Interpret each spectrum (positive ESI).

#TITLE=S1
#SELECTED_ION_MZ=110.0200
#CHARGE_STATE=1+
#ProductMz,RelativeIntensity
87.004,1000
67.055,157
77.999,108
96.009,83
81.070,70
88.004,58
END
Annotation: Unassigned. Observed at 318 s.

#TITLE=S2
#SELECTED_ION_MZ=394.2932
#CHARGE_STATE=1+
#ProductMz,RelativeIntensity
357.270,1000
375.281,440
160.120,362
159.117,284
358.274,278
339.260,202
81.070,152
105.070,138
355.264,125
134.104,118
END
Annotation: Low-mass fragments fit 159.117 C12H15+, 105.070 C8H9+, 81.070 C6H9+. Observed at 316 s.

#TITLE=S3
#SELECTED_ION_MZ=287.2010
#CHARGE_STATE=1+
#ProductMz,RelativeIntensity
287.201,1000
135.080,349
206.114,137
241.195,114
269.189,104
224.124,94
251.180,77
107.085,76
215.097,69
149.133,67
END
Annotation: Ion formula probably C19H27O2+. Observed at 318 s.
Peak formulas, by exact mass: 107.085 C8H11+; 135.080 C9H11O+; 149.133 C11H17+; 241.195 C18H25+ loss of CH2O2; 251.180 C19H23+ loss of 2 H2O; 287.201 precursor
Possible structures for C19H26O2 [M+H]+ (probability): C=CC1(C)C=C2CCC3C(CO)=CC(=O)CC3(C)C2CC1, p=0.08; COc1cc2c(cc1C)CCC1C2(C)CCC(O)C12CC2, p=0.04; other, p=0.88

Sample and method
Organism or sample type: Rattus norvegicus
MS platform: Q Exactive
Preparation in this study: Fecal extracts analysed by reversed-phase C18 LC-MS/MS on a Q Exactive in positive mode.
Setting: chronic disruption of rhythms
Treatment: control diet
Material: feces
Project: ONR Primary - Rat - fecal
Keywords: ONR, Stool, metabolomics, sleep, GNPS
